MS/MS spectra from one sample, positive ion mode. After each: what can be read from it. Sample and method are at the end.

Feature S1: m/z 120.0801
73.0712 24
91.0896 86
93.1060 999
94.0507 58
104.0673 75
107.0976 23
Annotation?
Tentative composition C8H10N+. This scan alone may not settle the call. Much of the strong signal is not assigned to this ion. Elutes at 492 s.

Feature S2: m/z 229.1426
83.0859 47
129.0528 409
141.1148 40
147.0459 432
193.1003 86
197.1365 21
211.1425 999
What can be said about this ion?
Tentative composition C12H21O4+. This scan alone may not settle the call. Much of the strong signal is not assigned to this ion. Elutes at 476 s.

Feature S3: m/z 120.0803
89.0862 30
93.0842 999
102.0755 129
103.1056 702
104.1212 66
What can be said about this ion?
Tentative composition C8H10N+. This scan alone may not settle the call. Much of the strong signal is not assigned to this ion. Elutes at 474 s.

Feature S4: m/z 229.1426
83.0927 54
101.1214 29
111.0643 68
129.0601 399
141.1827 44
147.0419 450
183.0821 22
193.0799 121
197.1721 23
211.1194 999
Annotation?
Tentative composition C12H21O4+. This scan alone may not settle the call. Much of the strong signal is not assigned to this ion. Elutes at 471 s.

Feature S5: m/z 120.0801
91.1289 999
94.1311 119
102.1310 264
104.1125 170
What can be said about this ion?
Tentative composition C8H10N+. This scan alone may not settle the call. Much of the strong signal is not assigned to this ion. Elutes at 482 s.

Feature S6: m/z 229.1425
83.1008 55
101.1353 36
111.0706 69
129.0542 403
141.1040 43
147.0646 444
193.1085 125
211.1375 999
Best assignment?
Tentative composition C12H21O4+. This scan alone may not settle the call. Much of the strong signal is not assigned to this ion. Elutes at 474 s.

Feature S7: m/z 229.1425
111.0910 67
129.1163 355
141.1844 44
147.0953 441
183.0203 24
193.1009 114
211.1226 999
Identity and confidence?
Tentative composition C12H21O4+. This scan alone may not settle the call. Much of the strong signal is not assigned to this ion. Elutes at 470 s.

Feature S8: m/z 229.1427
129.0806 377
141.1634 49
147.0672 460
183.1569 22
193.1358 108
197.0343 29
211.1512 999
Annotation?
Tentative composition C12H21O4+. This scan alone may not settle the call. Much of the strong signal is not assigned to this ion. Elutes at 475 s.

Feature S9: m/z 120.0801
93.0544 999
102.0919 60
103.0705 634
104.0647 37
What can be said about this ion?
Tentative composition C8H10N+. This scan alone may not settle the call. Much of the strong signal is not assigned to this ion. Elutes at 481 s.

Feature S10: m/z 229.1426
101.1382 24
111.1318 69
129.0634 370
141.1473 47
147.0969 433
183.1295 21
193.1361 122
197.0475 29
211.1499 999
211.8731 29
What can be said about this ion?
Tentative composition C12H21O4+. This scan alone may not settle the call. Much of the strong signal is not assigned to this ion. Elutes at 477 s.

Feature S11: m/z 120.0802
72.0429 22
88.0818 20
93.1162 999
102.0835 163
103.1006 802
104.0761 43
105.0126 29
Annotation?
Tentative composition C8H10N+. This scan alone may not settle the call. Much of the strong signal is not assigned to this ion. Elutes at 473 s.

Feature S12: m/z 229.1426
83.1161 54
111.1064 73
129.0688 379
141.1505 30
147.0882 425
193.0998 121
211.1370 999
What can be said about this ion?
Tentative composition C12H21O4+. This scan alone may not settle the call. Much of the strong signal is not assigned to this ion. Elutes at 469 s.

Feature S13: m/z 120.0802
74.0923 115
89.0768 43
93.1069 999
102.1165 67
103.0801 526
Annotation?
Tentative composition C8H10N+. This scan alone may not settle the call. Much of the strong signal is not assigned to this ion. Elutes at 490 s.

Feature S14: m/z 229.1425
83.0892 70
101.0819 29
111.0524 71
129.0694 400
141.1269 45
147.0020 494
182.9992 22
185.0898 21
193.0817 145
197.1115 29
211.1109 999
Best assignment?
Tentative composition C12H21O4+. This scan alone may not settle the call. Much of the strong signal is not assigned to this ion. Elutes at 472 s.

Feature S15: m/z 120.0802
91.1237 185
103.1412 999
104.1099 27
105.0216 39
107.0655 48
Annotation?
Tentative composition C8H10N+. This scan alone may not settle the call. Much of the strong signal is not assigned to this ion. Elutes at 479 s.

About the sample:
Species: Homo sapiens
Instrument: LTQ Orbitrap Velos (Thermo Scientific)
Material: maternal plasma
Data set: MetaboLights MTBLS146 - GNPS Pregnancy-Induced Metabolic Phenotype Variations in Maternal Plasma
